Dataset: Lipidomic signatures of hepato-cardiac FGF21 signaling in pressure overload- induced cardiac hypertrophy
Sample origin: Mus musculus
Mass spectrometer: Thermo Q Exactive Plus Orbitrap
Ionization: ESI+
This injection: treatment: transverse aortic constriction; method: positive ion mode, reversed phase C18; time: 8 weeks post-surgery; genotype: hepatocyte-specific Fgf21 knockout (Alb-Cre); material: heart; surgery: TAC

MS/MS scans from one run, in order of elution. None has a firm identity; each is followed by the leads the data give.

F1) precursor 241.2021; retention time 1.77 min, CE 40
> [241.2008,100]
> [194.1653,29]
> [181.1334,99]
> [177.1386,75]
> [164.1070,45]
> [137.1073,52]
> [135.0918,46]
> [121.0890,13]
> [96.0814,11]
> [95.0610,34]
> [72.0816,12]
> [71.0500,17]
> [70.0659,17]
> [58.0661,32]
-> Small ions: 96.0814 C6H10N+, 95.0610 C5H7N2+, 72.0816 C4H10N+, 70.0659 C4H8N+, 58.0661 C3H8N+. Formula: undetermined. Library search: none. The spectrum may be mixed.

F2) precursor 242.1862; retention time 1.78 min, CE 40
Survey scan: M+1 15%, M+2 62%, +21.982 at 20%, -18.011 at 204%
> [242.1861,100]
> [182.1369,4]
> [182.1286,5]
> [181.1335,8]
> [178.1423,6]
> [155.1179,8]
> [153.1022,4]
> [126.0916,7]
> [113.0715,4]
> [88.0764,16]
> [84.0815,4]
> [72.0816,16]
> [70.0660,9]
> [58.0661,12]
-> Formula candidates: C12H24N3O2+, score 0.81. If right, neutral C12H23N3O2, [M+H]+. Under C12H24N3O2+: fragment formulas: 155.1179 C8H15N2O+, 153.1022 C8H13N2O+, 126.0916 C7H12NO+, 113.0715 C5H9N2O+, 88.0764 C4H10NO+, 84.0815 C5H10N+, 72.0816 C4H10N+, 70.0660 C4H8N+, 58.0661 C3H8N+. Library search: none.

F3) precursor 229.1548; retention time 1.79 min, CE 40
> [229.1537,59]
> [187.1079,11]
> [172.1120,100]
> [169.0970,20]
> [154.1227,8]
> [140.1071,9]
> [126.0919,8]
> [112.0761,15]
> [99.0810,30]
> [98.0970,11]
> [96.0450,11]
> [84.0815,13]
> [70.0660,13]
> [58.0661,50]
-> The ion is C11H21N2O3+. This ion alone may not settle the call. Estimated probability 0.90. The spectrum may be mixed.
Peaks:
58.0661 C3H8N+ (loss of C8H13NO3)
70.0660 C4H8N+ (loss of C7H13NO3)
84.0815 C5H10N+ (loss of C6H11NO3)
96.0450 C5H6NO+ (loss of C6H15NO2)
98.0970 C6H12N+ (loss of C5H9NO3)
99.0810 C6H11O+ (loss of C5H10N2O2)
112.0761 C6H10NO+ (loss of C5H11NO2)
126.0919 C7H12NO+ (loss of C4H9NO2)
140.1071 C8H14NO+ (loss of C3H7NO2)
154.1227 C9H16NO+ (loss of C2H5NO2)
187.1079 C8H15N2O3+ (loss of C3H6)
229.1537 C11H21N2O3+ precursor

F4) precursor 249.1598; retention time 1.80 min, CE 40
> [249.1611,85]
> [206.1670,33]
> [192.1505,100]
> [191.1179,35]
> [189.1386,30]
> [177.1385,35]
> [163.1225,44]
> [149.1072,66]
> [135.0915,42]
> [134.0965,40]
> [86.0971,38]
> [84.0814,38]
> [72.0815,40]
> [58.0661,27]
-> Small ions: 86.0971 C5H12N+, 84.0814 C5H10N+, 72.0815 C4H10N+, 58.0661 C3H8N+. Formula: undetermined. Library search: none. The spectrum may be mixed.

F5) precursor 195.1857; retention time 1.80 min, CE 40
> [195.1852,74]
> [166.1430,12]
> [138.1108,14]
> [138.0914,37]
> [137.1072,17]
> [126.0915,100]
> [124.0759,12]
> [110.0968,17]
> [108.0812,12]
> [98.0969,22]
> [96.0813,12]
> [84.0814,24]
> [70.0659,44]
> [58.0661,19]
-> Ion formula probably C12H23N2+. The call may need more than this one scan. The spectrum may be mixed.

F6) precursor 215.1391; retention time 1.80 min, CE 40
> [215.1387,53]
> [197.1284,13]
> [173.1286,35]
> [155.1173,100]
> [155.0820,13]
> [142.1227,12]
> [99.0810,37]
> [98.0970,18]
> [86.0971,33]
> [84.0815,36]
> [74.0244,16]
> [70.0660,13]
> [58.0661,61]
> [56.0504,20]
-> C10H19N2O3+; most likely C10H18N2O3 as [M+H]+. No structure assigned. Estimated probability 0.87. The spectrum may be mixed.
Peaks:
56.0504 C3H6N+ (loss of C7H13NO3)
58.0661 C3H8N+ (loss of C7H11NO3)
70.0660 C4H8N+ (loss of C6H11NO3)
74.0244 C2H4NO2+ (loss of C8H15NO)
84.0815 C5H10N+ (loss of C5H9NO3)
86.0971 C5H12N+ (loss of C5H7NO3)
98.0970 C6H12N+ (loss of C4H7NO3)
99.0810 C6H11O+ (loss of C4H8N2O2)
142.1227 C8H16NO+ (loss of C2H3NO2)
155.0820 C7H11N2O2+ (loss of C3H8O)
173.1286 C8H17N2O2+ (loss of C2H2O)
215.1387 C10H19N2O3+ precursor

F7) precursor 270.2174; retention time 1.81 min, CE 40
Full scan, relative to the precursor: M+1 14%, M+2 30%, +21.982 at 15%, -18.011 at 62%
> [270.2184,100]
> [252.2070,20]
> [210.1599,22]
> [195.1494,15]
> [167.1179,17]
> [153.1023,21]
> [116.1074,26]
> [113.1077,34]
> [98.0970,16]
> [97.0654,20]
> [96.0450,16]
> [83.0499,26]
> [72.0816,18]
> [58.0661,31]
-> Mass differences fit H2O to 252.2070. Formula candidates: C14H28N3O2+, score 0.81. If right, neutral C14H27N3O2, [M+H]+. Under C14H28N3O2+: assigned ions: 195.1494 C11H19N2O+, 167.1179 C9H15N2O+, 153.1023 C8H13N2O+, 116.1074 C6H14NO+, 113.1077 C6H13N2+, 98.0970 C6H12N+, 97.0654 C6H9O+, 96.0450 C5H6NO+, 83.0499 C5H7O+, 72.0816 C4H10N+, 58.0661 C3H8N+. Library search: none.

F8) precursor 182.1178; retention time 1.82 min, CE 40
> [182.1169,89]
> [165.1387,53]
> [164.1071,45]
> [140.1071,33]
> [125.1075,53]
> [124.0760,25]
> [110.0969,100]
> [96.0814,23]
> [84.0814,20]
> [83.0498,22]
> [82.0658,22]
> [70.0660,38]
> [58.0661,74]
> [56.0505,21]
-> Mass differences fit H2O to 164.1071, C2H2O to 140.1071. Small ions: 125.1075 C7H13N2+, 110.0969 C7H12N+, 96.0814 C6H10N+, 84.0814 C5H10N+, 83.0498 C5H7O+, 82.0658 C5H8N+, 70.0660 C4H8N+, 58.0661 C3H8N+, 56.0505 C3H6N+. Formula: undetermined. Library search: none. The spectrum may be mixed.

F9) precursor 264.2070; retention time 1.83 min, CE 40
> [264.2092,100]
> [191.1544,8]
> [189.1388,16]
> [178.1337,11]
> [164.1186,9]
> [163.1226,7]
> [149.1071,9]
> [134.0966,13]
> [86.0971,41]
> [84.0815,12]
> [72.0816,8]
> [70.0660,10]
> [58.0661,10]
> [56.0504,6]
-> Small ions: 164.1186 C9H14N3+, 86.0971 C5H12N+, 84.0815 C5H10N+, 72.0816 C4H10N+, 70.0660 C4H8N+, 58.0661 C3H8N+, 56.0504 C3H6N+. Formula: undetermined. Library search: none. The spectrum may be mixed.

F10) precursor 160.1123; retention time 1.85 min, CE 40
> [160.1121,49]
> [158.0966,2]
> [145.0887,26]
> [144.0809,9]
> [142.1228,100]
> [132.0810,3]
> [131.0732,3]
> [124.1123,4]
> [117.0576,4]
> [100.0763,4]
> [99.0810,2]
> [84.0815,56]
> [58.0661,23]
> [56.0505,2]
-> C11H14N+; most likely C11H13N as [M+H]+. No structure assigned. Estimated probability 0.84. The spectrum may be mixed.
Peaks:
58.0661 C3H8N+ (loss of C8H6)
84.0815 C5H10N+ (loss of C6H4)
144.0809 C10H10N+ (loss of CH4)
145.0887 C10H11N+•
160.1121 C11H14N+ precursor

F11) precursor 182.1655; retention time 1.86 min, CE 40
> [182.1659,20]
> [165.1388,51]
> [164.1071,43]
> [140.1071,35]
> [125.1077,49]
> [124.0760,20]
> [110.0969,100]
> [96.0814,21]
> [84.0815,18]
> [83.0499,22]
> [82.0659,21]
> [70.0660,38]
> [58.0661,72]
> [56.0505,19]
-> C10H20N3+; most likely C10H19N3 as [M+H]+. No structure assigned. Estimated probability 0.70. The spectrum may be mixed.
Peaks:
56.0505 C3H6N+ (loss of C7H14N2)
58.0661 C3H8N+ (loss of C7H12N2)
70.0660 C4H8N+ (loss of C6H12N2)
82.0659 C5H8N+ (loss of C5H12N2)
84.0815 C5H10N+ (loss of C5H10N2)
96.0814 C6H10N+ (loss of C4H10N2)
110.0969 C7H12N+ (loss of C3H8N2)
125.1077 C7H13N2+ (loss of C3H7N)
165.1388 C10H17N2+ (loss of NH3)
182.1659 C10H20N3+ precursor

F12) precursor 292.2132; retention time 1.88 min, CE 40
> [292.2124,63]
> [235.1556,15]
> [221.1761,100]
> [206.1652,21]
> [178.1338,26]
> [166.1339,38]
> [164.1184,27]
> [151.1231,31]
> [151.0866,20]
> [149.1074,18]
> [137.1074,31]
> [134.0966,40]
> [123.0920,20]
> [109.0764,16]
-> Small ions: 164.1184 C9H14N3+, 137.1074 C8H13N2+, 123.0920 C7H11N2+, 109.0764 C6H9N2+. Formula: undetermined. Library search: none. The spectrum may be mixed.

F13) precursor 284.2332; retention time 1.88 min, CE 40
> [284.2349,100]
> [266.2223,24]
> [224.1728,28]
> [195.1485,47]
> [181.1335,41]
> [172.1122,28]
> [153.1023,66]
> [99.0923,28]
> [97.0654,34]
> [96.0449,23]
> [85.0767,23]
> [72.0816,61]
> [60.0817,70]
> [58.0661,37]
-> Small ions: 99.0923 C5H11N2+, 97.0654 C6H9O+, 96.0449 C5H6NO+, 85.0767 C4H9N2+, 72.0816 C4H10N+, 60.0817 C3H10N+, 58.0661 C3H8N+. Formula: undetermined. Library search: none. The spectrum may be mixed.

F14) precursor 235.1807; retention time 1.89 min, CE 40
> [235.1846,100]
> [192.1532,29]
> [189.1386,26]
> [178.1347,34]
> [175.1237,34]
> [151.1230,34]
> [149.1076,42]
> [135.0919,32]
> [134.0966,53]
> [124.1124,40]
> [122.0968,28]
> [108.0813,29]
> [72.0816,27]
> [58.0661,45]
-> Mass differences fit C2H6O to 189.1386. Small ions: 149.1076 C9H13N2+, 124.1124 C8H14N+, 108.0813 C7H10N+, 72.0816 C4H10N+, 58.0661 C3H8N+. Formula candidates: C14H23N2O+, score 0.45. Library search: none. The spectrum may be mixed.

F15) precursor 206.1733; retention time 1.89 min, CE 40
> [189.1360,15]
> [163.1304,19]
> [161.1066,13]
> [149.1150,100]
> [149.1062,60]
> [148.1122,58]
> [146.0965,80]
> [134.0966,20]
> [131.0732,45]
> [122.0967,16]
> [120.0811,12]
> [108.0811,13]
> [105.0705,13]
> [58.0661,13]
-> Formula: undetermined. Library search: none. The spectrum may be mixed.

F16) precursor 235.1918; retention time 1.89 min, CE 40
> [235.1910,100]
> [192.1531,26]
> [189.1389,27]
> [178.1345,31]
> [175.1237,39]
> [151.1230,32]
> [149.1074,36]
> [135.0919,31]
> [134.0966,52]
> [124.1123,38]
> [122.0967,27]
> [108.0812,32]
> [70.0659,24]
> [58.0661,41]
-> Small ions: 124.1123 C8H14N+, 108.0812 C7H10N+, 70.0659 C4H8N+, 58.0661 C3H8N+. Formula candidates: C13H23N4+, score 0.39. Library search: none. The spectrum may be mixed.

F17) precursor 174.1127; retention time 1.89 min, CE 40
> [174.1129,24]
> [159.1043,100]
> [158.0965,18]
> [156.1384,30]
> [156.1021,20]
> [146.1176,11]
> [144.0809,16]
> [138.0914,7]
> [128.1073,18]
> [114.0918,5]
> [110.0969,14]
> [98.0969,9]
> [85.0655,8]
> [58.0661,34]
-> C8H16NO3+; most likely C8H15NO3 as [M+H]+. No structure assigned. The spectrum may be mixed.

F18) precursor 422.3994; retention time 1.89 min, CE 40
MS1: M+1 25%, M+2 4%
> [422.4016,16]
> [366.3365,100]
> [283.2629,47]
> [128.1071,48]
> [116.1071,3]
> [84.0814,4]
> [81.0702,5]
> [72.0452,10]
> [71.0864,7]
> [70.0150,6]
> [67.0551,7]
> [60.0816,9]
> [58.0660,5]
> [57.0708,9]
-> Ion formula probably C27H52NO2+.

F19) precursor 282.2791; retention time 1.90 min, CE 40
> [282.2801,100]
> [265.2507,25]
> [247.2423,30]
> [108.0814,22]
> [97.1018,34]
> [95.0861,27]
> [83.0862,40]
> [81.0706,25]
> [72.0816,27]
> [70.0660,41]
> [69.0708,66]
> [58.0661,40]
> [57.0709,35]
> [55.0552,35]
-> C18H36NO+; most likely C18H35NO as [M+H]+. No structure assigned. Estimated probability 0.70. The spectrum may be mixed.
Peaks:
55.0552 C4H7+
57.0709 C4H9+
58.0661 C3H8N+
69.0708 C5H9+
70.0660 C4H8N+
72.0816 C4H10N+
81.0706 C6H9+
83.0862 C6H11+ (loss of C12H25NO)
95.0861 C7H11+ (loss of C11H25NO)
97.1018 C7H13+ (loss of C11H23NO)
108.0814 C7H10N+ (loss of C11H26O)
247.2423 C18H31+ (loss of H2O + NH3)
282.2801 C18H36NO+ precursor

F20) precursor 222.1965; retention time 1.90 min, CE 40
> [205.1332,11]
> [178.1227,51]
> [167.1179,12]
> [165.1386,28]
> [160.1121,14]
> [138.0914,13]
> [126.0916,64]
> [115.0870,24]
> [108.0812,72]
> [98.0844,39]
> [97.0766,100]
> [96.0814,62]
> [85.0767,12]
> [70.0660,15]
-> Ion formula probably C13H24N3+. The call may need more than this one scan. Estimated probability 0.75. The spectrum may be mixed.
Peaks:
70.0660 C4H8N+ (loss of C9H16N2)
85.0767 C4H9N2+ (loss of C9H15N)
96.0814 C6H10N+ (loss of C7H14N2)
97.0766 C5H9N2+ (loss of C8H15N)
108.0812 C7H10N+ (loss of C6H14N2)
165.1386 C10H17N2+ (loss of C3H7N)

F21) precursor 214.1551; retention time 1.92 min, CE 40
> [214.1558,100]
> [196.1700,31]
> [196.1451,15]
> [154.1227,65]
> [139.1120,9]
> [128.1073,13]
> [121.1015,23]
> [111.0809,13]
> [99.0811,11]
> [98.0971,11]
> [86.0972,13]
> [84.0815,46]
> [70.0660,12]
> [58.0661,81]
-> Ion formula probably C10H20N3O2+. Estimated probability 0.76. The spectrum may be mixed.
Peaks:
58.0661 C3H8N+ (loss of C7H12N2O2)
70.0660 C4H8N+ (loss of C6H12N2O2)
84.0815 C5H10N+ (loss of C5H10N2O2)
86.0972 C5H12N+ (loss of C5H8N2O2)
98.0971 C6H12N+ (loss of C4H8N2O2)
99.0811 C6H11O+ (loss of C4H9N3O)
111.0809 C7H11O+ (loss of C3H9N3O)
121.1015 C9H13+ (loss of CH7N3O2)
128.1073 C7H14NO+ (loss of C3H6N2O)
139.1120 C9H15O+ (loss of CH5N3O)
154.1227 C9H16NO+ (loss of CH4N2O)
196.1451 C10H18N3O+ (loss of H2O)
214.1558 C10H20N3O2+ precursor

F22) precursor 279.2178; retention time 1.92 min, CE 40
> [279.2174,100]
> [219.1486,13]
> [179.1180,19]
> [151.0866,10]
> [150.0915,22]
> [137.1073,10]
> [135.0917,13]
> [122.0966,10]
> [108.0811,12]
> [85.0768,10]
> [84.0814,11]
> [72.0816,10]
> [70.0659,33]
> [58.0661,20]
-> Small ions: 108.0811 C7H10N+, 85.0768 C4H9N2+, 84.0814 C5H10N+, 72.0816 C4H10N+, 70.0659 C4H8N+, 58.0661 C3H8N+. Formula candidates: C15H27N4O+, score 0.16. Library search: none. The spectrum may be mixed.

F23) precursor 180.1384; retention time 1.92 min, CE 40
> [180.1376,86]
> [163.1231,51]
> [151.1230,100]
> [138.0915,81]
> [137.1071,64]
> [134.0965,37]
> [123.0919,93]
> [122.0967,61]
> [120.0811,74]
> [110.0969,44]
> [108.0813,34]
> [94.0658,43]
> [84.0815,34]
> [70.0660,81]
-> Ion formula probably C11H18NO+. Estimated probability 0.52. The spectrum may be mixed.
Peaks:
70.0660 C4H8N+ (loss of C7H10O)
84.0815 C5H10N+ (loss of C6H8O)
94.0658 C6H8N+ (loss of C5H10O)
108.0813 C7H10N+ (loss of C4H8O)
110.0969 C7H12N+ (loss of C4H6O)
138.0915 C8H12NO+ (loss of C3H6)
180.1376 C11H18NO+ precursor

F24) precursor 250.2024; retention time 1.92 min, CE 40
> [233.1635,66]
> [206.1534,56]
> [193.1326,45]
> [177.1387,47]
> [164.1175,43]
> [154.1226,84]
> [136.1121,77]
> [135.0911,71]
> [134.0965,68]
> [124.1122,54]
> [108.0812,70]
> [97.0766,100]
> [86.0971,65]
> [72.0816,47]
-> Small ions: 97.0766 C5H9N2+, 86.0971 C5H12N+, 72.0816 C4H10N+. Formula: undetermined. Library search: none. The spectrum may be mixed.

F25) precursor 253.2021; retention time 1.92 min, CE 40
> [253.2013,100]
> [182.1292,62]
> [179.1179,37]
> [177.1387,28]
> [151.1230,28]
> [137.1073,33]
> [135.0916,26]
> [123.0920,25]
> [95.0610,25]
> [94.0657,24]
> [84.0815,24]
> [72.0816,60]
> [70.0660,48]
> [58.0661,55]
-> Small ions: 123.0920 C7H11N2+, 95.0610 C5H7N2+, 94.0657 C6H8N+, 84.0815 C5H10N+, 72.0816 C4H10N+, 70.0660 C4H8N+, 58.0661 C3H8N+. Formula candidates: C13H25N4O+, score 0.11. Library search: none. The spectrum may be mixed.

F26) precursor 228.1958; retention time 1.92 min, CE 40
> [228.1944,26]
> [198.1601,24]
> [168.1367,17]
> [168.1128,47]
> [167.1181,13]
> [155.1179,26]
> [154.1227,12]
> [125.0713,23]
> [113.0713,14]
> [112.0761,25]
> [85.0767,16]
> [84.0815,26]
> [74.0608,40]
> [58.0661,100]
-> Ion formula probably C13H26NO2+. Estimated probability 0.58. The spectrum may be mixed.
Peaks:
58.0661 C3H8N+ (loss of C10H18O2)
74.0608 C3H8NO+ (loss of C10H18O)
84.0815 C5H10N+ (loss of C8H16O2)
112.0761 C6H10NO+ (loss of C7H16O)
154.1227 C9H16NO+ (loss of C4H10O)
228.1944 C13H26NO2+ precursor

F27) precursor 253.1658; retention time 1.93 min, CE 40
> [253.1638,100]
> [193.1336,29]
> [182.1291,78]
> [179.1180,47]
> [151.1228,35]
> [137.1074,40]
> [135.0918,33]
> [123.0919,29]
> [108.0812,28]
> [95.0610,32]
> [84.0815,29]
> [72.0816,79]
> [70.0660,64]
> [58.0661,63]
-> Small ions: 137.1074 C8H13N2+, 123.0919 C7H11N2+, 108.0812 C7H10N+, 95.0610 C5H7N2+, 84.0815 C5H10N+, 72.0816 C4H10N+, 70.0660 C4H8N+, 58.0661 C3H8N+. Formula: undetermined. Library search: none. The spectrum may be mixed.

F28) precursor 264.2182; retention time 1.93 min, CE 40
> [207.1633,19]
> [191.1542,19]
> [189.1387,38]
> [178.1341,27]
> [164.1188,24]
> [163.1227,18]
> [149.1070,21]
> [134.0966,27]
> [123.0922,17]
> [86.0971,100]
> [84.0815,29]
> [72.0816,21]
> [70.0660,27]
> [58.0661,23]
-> Small ions: 164.1188 C9H14N3+, 123.0922 C7H11N2+, 86.0971 C5H12N+, 72.0816 C4H10N+, 58.0661 C3H8N+. Formula: undetermined. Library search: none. The spectrum may be mixed.

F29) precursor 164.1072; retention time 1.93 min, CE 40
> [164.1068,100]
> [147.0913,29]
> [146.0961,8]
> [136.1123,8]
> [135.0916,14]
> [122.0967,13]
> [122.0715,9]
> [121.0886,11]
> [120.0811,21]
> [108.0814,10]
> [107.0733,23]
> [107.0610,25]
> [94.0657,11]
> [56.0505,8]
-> The ion is C10H14NO+. Estimated probability 0.92. The spectrum may be mixed.
Peaks:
56.0505 C3H6N+ (loss of C7H8O)
94.0657 C6H8N+ (loss of C4H6O)
107.0733 C7H9N+•
108.0814 C7H10N+ (loss of C3H4O)
121.0886 C8H11N+•
136.1123 C9H14N+ (loss of CO)
164.1068 C10H14NO+ precursor
